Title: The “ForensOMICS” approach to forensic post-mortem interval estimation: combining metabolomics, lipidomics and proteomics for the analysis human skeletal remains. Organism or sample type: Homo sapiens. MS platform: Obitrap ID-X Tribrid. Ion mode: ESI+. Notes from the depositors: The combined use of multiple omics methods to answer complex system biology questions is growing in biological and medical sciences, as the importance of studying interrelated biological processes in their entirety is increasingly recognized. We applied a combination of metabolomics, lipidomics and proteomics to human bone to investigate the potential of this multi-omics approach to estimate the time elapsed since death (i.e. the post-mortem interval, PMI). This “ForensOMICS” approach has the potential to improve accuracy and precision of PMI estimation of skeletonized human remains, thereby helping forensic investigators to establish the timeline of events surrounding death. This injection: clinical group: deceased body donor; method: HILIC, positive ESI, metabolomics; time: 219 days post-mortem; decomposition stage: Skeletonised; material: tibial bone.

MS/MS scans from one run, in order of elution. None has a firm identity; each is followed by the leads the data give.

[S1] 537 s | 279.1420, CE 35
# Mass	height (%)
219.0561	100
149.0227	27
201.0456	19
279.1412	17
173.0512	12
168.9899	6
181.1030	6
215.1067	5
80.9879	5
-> Composition C11H20N4NaO3+; not identified further. This ion alone may not settle the call. The spectrum may be mixed.

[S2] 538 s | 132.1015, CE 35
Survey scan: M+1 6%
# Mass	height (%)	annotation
132.1013	100	C6H14NO2+ precursor
58.0648	46	C3H8N+ dimethyliminium
59.0726	22
86.0960	10	C5H12N+ (loss of CH2O2)
60.0805	7	C3H10N+ protonated trimethylamine
73.0283	4	C3H5O2+ (loss of C3H9N)
71.8892	3
106.1464	2
-> [M+H]+ of C6H13NO2; probably Beta-alanine betaine, C[N+](C)(C)CCC(=O)[O-] or a near isomer. Class: Organonitrogen compounds.
Ranked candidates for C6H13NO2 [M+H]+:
  Beta-alanine betaine, C[N+](C)(C)CCC(=O)[O-] (0.75)
  none of these (0.25)

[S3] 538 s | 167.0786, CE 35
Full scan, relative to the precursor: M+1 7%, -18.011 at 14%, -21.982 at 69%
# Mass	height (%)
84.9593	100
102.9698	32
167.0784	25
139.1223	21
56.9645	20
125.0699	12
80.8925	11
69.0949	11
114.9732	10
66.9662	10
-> Reads as inorganic or metal-containing ion.

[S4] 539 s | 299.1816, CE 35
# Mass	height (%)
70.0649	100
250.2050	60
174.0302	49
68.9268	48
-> Composition C12H23N6O3+; not identified further. A better scan would help confirm this.

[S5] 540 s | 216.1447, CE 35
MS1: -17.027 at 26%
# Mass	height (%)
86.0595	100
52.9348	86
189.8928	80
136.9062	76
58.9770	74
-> Composition C8H18N5O2+; not identified further. A better scan would help confirm this. Some main peaks are unassigned, so the spectrum may be mixed.

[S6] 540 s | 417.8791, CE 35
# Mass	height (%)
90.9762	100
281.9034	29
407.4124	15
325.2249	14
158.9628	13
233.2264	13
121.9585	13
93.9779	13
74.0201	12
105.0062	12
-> Reads as inorganic or metal-containing ion. A better scan would help confirm this.

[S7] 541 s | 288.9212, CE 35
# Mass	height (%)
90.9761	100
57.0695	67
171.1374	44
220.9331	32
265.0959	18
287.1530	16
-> Not annotated.

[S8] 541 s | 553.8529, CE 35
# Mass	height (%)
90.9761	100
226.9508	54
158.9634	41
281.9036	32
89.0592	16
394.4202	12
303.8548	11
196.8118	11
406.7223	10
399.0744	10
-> Reads as inorganic or metal-containing ion.

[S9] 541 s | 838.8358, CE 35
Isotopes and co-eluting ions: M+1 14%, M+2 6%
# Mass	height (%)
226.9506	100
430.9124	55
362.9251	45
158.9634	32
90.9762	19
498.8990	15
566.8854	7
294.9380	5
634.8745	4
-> Probably not a sample metabolite as such: salt cluster ion, C12H8O20F6Na11+. A better scan would help confirm this.

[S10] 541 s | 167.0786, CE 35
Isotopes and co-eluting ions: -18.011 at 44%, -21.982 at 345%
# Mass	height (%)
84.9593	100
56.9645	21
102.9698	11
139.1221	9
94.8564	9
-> Reads as inorganic or metal-containing ion.

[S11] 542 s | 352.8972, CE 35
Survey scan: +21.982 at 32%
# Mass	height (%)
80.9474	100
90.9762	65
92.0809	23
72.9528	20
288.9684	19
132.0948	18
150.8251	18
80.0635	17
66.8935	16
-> Reads as inorganic or metal-containing ion.

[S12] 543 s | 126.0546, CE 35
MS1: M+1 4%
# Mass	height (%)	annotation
126.0544	100	C6H8NO2+ precursor
84.9593	22
53.0383	16	C4H5+ (loss of C2H3NO2)
56.9645	15
80.0490	12	C5H6N+ (loss of CH2O2)
81.0331	11	C5H5O+ (loss of CH3NO)
108.0439	10	C6H6NO+ (loss of H2O)
71.0124	7	C3H3O2+ (loss of C3H5N)
56.0492	7	C3H6N+ (loss of C3H2O2)
102.9698	4
-> C6H8NO2+; most likely C6H7NO2 as [M+H]+. No structure assigned.
Ranked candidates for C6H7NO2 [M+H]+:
  7-methyl-4H-1,4-oxazepin-5-one, CC1=CC(=O)NC=CO1 (0.09)
  2-methyl-4H-1,4-oxazepin-5-one, CC1=CNC(=O)C=CO1 (0.06)
  Cc1occc(=O)c1N (in silico) (0.04)
  2-methyl-1,4-oxazepin-6-ol, CC1=CN=CC(O)=CO1 (0.03)
  Cc1c(N)occc1=O (in silico) (0.03)
  none of these (0.75)

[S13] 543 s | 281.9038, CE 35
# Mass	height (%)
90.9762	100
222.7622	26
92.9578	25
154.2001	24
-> Reads as inorganic or metal-containing ion.

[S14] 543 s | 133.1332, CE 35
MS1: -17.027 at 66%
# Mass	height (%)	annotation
72.0804	100	C4H10N+ (loss of C2H7NO)
70.0647	6	C4H8N+ (loss of C2H9NO)
118.9043	3
-> C6H17N2O+; most likely C6H16N2O as [M+H]+. No structure assigned. Class: Organonitrogen compounds.
Ranked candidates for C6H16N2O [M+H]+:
  2-[2-(dimethylamino)ethoxy]ethanamine, CN(C)CCOCCN (0.13)
  CCNCC[N+](C)(C)[O-] (in silico) (0.07)
  CNCC(C)(CN)CO (in silico) (0.03)
  none of these (0.77)

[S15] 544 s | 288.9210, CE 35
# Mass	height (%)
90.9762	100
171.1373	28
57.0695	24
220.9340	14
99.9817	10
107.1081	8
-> No annotation.

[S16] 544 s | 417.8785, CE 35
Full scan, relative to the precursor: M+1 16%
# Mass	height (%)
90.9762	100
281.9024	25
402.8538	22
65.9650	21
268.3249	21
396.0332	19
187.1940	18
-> Reads as inorganic or metal-containing ion.

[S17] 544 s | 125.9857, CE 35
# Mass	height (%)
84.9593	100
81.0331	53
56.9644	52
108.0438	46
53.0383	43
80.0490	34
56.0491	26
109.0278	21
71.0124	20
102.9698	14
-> Not annotated. The spectrum may be mixed.

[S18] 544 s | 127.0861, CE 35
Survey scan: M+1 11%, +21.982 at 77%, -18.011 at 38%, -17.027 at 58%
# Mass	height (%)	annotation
85.0756	100	C4H9N2+ (loss of C2H2O)
110.9540	13
69.0324	12	C4H5O+ (loss of C2H6N2)
104.0710	11
-> C6H11N2O+; most likely C6H10N2O as [M+H]+. No structure assigned.

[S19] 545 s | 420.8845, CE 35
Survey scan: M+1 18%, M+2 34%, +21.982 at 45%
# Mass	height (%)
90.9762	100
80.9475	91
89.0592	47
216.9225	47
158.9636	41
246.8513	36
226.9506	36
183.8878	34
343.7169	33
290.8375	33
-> Reads as inorganic or metal-containing ion. A better scan would help confirm this.

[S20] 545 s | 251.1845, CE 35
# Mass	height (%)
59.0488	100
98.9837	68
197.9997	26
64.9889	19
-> Tentative composition C12H27O5+. Some main peaks are unassigned, so the spectrum may be mixed.

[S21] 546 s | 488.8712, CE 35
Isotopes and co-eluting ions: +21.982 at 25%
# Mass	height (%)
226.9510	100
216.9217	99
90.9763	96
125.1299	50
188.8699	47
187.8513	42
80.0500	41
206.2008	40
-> Reads as inorganic or metal-containing ion.

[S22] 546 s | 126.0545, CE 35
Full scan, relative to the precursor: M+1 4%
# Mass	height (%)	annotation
126.0544	100	C6H8NO2+ precursor
84.9593	34
56.9645	17
80.0490	14	C5H6N+ (loss of CH2O2)
108.0439	13	C6H6NO+ (loss of H2O)
53.0383	11	C4H5+ (loss of C2H3NO2)
81.0331	11	C5H5O+ (loss of CH3NO)
102.9698	7
56.0492	7	C3H6N+ (loss of C3H2O2)
71.0123	6	C3H3O2+ (loss of C3H5N)
-> C6H8NO2+; most likely C6H7NO2 as [M+H]+. No structure assigned.
Ranked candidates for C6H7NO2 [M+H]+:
  2-methyl-4H-1,4-oxazepin-5-one, CC1=CNC(=O)C=CO1 (0.05)
  5-hydroxy-2-methyl-3H-pyridin-4-one, CC1=NC=C(O)C(=O)C1 (0.04)
  5-hydroxy-6-methyl-3H-pyridin-4-one, CC1=C(O)C(=O)CC=N1 (0.03)
  none of these (0.88)

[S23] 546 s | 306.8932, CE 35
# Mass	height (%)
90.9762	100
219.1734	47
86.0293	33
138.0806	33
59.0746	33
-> Reads as inorganic or metal-containing ion. A better scan would help confirm this.

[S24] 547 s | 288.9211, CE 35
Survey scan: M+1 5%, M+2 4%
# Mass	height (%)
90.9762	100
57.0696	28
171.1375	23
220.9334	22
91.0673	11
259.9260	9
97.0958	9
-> Not annotated.

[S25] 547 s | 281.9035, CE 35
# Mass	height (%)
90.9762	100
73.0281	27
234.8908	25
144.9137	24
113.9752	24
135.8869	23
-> Reads as inorganic or metal-containing ion.

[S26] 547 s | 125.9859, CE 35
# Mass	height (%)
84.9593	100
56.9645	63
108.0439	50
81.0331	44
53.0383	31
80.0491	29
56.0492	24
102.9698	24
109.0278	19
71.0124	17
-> No annotation. The spectrum may be mixed.

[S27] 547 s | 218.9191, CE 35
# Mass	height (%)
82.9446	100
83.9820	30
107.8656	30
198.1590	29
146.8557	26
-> Reads as inorganic or metal-containing ion.

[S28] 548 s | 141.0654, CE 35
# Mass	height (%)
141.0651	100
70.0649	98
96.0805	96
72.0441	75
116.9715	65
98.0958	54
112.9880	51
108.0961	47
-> C6H9N2O2+; most likely C6H8N2O2 as [M+H]+. No structure assigned.

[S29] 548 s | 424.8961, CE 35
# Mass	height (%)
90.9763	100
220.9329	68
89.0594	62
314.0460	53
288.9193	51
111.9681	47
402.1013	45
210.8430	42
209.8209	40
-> Reads as inorganic or metal-containing ion. The spectrum may be mixed.

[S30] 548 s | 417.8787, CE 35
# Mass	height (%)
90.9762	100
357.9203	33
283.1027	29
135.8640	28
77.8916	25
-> Reads as inorganic or metal-containing ion.

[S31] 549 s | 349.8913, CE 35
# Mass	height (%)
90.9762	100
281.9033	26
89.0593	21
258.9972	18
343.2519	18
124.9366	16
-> Reads as inorganic or metal-containing ion. A better scan would help confirm this.

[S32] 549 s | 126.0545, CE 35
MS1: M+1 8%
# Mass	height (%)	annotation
126.0544	100	C6H8NO2+ precursor
84.9593	22
108.0439	18	C6H6NO+ (loss of H2O)
80.0490	14	C5H6N+ (loss of CH2O2)
56.9644	13
53.0383	13	C4H5+ (loss of C2H3NO2)
81.0331	12	C5H5O+ (loss of CH3NO)
102.9697	6
71.0125	6	C3H3O2+ (loss of C3H5N)
109.0280	5	C6H5O2+ (loss of NH3)
-> C6H8NO2+; most likely C6H7NO2 as [M+H]+. No structure assigned.
Ranked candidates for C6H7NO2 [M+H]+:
  2-methyl-4H-1,4-oxazepin-5-one, CC1=CNC(=O)C=CO1 (0.05)
  5-hydroxy-2-methyl-3H-pyridin-4-one, CC1=NC=C(O)C(=O)C1 (0.04)
  5-hydroxy-6-methyl-3H-pyridin-4-one, CC1=C(O)C(=O)CC=N1 (0.03)
  none of these (0.88)

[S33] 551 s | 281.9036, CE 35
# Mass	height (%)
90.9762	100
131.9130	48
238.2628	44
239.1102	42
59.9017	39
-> Reads as inorganic or metal-containing ion.

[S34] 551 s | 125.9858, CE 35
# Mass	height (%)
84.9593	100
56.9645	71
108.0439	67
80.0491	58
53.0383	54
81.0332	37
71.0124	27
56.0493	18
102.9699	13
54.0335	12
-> Unknown. The spectrum may be mixed.
